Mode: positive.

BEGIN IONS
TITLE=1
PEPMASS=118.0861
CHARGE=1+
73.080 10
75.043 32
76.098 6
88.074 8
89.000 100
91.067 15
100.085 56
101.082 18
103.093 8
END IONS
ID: Tentative composition C5H12NO2+. Much of the strong signal is not assigned to this ion. Elutes at 81 s.

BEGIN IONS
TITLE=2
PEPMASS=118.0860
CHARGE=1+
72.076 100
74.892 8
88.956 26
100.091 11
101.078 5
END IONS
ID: Ion formula C5H12NO2+; adduct and structure open. Much of the strong signal is not assigned to this ion. Elutes at 83 s.

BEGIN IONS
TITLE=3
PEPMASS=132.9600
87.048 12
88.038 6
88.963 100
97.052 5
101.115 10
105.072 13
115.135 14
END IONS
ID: Reads as inorganic or metal-containing ion. This scan alone may not settle the call. (p = 0.78). Elutes at 78 s.

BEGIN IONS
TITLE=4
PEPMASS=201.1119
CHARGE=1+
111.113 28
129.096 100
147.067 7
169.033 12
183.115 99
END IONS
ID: Tentative composition C10H17O4+. This scan alone may not settle the call. Much of the strong signal is not assigned to this ion. Elutes at 79 s.

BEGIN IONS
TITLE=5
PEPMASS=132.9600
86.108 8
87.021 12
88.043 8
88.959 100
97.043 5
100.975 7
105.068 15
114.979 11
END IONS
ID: Reads as inorganic or metal-containing ion. (p = 0.80). Elutes at 81 s.

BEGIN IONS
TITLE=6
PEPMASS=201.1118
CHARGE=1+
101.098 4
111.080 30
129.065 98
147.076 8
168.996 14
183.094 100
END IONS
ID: Tentative composition C10H17O4+. This scan alone may not settle the call. Much of the strong signal is not assigned to this ion. Elutes at 78 s.

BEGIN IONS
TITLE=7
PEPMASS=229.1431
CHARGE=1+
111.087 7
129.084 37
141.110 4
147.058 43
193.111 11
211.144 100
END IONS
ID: Tentative composition C12H21O4+. This scan alone may not settle the call. Much of the strong signal is not assigned to this ion. Elutes at 80 s.

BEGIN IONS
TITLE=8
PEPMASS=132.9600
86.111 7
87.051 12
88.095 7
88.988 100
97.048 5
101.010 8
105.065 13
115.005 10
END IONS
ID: Reads as inorganic or metal-containing ion. This scan alone may not settle the call. (p = 0.78). Elutes at 83 s.

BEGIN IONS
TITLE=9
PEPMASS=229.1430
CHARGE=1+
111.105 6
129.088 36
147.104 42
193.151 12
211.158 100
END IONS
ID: Tentative composition C12H21O4+. This scan alone may not settle the call. Much of the strong signal is not assigned to this ion. Elutes at 81 s.

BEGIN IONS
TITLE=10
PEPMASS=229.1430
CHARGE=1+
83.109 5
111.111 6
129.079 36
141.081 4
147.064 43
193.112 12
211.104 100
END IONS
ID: Ion formula C12H21O4+; adduct and structure open. This scan alone may not settle the call. Much of the strong signal is not assigned to this ion. Elutes at 82 s.

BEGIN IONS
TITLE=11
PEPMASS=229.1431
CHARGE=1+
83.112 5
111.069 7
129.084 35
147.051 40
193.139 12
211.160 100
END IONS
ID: Tentative composition C12H21O4+. This scan alone may not settle the call. Much of the strong signal is not assigned to this ion. Elutes at 78 s.

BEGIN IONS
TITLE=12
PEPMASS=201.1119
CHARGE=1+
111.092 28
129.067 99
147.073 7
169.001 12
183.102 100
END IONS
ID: Tentative composition C10H17O4+. This scan alone may not settle the call. Much of the strong signal is not assigned to this ion. Elutes at 80 s.

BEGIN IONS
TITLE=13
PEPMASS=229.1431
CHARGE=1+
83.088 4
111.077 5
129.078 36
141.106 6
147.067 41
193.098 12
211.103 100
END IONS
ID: Ion formula C12H21O4+; adduct and structure open. This scan alone may not settle the call. Much of the strong signal is not assigned to this ion. Elutes at 79 s.

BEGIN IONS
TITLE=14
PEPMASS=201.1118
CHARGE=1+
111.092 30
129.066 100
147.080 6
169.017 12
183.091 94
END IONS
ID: Tentative composition C10H17O4+. This scan alone may not settle the call. Much of the strong signal is not assigned to this ion. Elutes at 82 s.

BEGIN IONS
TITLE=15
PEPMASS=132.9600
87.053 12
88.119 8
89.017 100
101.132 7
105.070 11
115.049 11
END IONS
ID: Reads as inorganic or metal-containing ion. This scan alone may not settle the call. (p = 0.78). Elutes at 80 s.

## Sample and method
Species: Homo sapiens
Instrument: LTQ Orbitrap Velos (Thermo Scientific)
Sample: material: maternal plasma
Study: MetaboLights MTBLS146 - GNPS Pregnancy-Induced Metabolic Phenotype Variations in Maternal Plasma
